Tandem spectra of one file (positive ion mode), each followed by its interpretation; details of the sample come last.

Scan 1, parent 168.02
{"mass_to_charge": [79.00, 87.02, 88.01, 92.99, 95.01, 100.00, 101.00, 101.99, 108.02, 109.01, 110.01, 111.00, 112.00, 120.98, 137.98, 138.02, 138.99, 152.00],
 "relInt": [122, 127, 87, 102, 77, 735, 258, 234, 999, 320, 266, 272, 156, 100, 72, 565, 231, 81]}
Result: Probably not a sample metabolite as such: magnesium adduct ion, MgC5H8N2OS+. RT = 87 s

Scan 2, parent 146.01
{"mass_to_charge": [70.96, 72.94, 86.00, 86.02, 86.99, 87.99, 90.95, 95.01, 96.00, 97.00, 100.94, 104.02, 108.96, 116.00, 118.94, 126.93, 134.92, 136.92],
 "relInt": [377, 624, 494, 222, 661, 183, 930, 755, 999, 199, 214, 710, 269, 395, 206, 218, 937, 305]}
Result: Likely inorganic or metal-containing ion. This scan alone may not settle the call. RT = 76 s

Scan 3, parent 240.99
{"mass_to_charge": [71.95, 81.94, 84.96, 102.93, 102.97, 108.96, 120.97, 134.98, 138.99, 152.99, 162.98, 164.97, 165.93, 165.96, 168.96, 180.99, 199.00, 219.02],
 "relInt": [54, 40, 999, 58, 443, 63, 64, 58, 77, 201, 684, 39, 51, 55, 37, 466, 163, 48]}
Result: Likely inorganic or metal-containing ion. RT = 81 s

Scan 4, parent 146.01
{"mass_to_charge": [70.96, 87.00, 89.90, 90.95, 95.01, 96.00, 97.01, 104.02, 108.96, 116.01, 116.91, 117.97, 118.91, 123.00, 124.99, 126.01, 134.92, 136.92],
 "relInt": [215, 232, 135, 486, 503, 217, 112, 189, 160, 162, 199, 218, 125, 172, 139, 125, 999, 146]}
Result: Likely inorganic or metal-containing ion. This scan alone may not settle the call. RT = 78 s

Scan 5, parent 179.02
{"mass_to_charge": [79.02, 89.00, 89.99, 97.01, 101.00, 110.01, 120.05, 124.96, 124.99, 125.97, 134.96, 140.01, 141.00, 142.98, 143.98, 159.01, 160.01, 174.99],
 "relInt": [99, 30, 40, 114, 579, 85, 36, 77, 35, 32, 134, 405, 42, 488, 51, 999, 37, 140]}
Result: Ion formula probably C4H12NaO2S2+. This scan alone may not settle the call. RT = 82 s

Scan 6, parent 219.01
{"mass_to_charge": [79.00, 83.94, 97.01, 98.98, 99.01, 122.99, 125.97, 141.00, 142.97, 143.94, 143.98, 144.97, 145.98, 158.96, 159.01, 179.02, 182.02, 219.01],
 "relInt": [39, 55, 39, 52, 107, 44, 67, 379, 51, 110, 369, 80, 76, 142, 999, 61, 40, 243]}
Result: Likely inorganic or metal-containing ion. This scan alone may not settle the call. RT = 85 s

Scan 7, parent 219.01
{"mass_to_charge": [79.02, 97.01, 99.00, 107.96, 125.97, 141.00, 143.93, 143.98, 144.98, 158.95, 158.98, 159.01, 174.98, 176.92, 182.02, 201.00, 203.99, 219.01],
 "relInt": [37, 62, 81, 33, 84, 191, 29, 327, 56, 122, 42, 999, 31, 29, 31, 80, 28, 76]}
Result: Likely inorganic or metal-containing ion. This scan alone may not settle the call. RT = 87 s

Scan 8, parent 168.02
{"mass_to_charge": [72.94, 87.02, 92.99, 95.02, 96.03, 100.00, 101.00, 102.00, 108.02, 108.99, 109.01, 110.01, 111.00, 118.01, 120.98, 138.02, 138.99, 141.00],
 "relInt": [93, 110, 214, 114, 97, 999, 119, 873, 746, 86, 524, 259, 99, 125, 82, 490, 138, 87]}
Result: Probably not a sample metabolite as such: magnesium adduct ion, MgC5H8N2OS+. RT = 91 s

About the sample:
Instrument: Maxis II HD Bruker q-TOF
Study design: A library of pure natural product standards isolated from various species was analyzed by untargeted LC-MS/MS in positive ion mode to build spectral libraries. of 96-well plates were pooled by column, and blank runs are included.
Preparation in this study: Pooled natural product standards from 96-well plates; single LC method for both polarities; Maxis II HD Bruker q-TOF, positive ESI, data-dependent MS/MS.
Run details: run type: standard
Dataset: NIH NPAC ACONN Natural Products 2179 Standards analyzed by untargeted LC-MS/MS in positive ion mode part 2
